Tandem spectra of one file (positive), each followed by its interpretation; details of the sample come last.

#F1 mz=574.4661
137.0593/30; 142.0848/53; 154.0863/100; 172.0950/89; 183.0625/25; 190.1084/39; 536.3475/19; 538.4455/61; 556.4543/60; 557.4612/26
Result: Losses from the precursor: H2O to 556.4543, 2 H2O to 538.4455. Small ions: 154.0863 C8H12NO2+. Eluted at 8.1 min.

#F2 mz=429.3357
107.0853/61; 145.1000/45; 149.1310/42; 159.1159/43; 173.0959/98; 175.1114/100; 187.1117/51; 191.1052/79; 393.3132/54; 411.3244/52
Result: Likely formula C28H44O3 ([M+H]+, ion C28H45O3+). (p = 0.77). Eluted at 8.1 min.
Fragment ions: 411.3244 C28H43O2+ (loss of H2O) | 393.3132 C28H41O+ (loss of 2 H2O) | 187.1117 C13H15O+ | 175.1114 C12H15O+ | 173.0959 C12H13O+ | 159.1159 C12H15+ | 107.0853 C8H11+
Candidates for C28H44O3 [M+H]+, with the chance of each: Ergosterol peroxide, CC(C)C(C)C=CC(C)C1CCC2C1(C)CCC1C23C=CC2(CC(O)CCC12C)OO3, p=31% | CC(C)CC=CC(C)C1CCC2C1(C)CCC1C23C=CC2(CC(C)(O)CCC12C)OO3, p=9% | CC(C)C(C)C=CC(C)C1CCC2(C)C1CCC1C3(C)CCC(O)CC34C=CC12OO4, p=4% | other, p=56%

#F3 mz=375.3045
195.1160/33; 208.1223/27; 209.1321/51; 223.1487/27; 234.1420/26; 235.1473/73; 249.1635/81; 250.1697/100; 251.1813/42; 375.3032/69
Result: Tentative composition C28H39+. A better scan would help confirm this. (p = 0.76). Eluted at 8.0 min.
Fragment ions: 375.3032 C28H39+ precursor | 249.1635 C19H21+ | 235.1473 C18H19+ | 223.1487 C17H19+ | 209.1321 C16H17+ | 195.1160 C15H15+

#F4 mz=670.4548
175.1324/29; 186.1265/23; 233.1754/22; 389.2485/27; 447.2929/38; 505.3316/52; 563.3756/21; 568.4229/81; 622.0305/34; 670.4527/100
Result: Unassigned. Eluted at 8.0 min.

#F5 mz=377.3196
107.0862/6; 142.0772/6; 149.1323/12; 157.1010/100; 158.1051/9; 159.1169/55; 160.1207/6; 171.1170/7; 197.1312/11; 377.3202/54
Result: Tentative composition C28H41+. (p = 0.75). Eluted at 8.1 min.
Fragment ions: 377.3202 C28H41+ precursor | 171.1170 C13H15+ | 159.1169 C12H15+ | 157.1010 C12H13+ | 149.1323 C11H17+ | 107.0862 C8H11+

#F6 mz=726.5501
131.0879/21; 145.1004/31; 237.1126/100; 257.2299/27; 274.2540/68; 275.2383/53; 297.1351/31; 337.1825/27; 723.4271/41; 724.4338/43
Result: Tentative composition C41H76NO9+. Likely class: Sphingolipids. (p = 0.88). Eluted at 8.1 min.
Fragment ions: 297.1351 C18H19NO3+• | 274.2540 C19H32N+ | 237.1126 C13H17O4+ | 145.1004 C11H13+

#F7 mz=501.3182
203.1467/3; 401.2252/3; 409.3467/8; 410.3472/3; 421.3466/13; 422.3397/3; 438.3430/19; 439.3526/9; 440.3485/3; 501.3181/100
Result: Not annotated. Eluted at 8.0 min.

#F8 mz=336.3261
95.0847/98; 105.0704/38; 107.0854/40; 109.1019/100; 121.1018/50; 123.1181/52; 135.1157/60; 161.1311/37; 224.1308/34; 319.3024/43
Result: Tentatively the lipid FA 22:2 amide (C22H41NO, [M+H]+). (p = 0.72). Eluted at 8.0 min.
Fragment ions: 135.1157 C10H15+ | 121.1018 C9H13+ | 109.1019 C8H13+ | 107.0854 C8H11+ | 105.0704 C8H9+ | 95.0847 C7H11+

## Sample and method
Organism: Atta texana
MS platform: maXis
Material: fungus garden
Extract: dichloromethane-methanol (2:1)
Setting: fungus garden layer C
Method: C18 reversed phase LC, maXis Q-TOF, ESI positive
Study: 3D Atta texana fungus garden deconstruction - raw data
Tags: Atta texana, Fungus-growing Atta texana
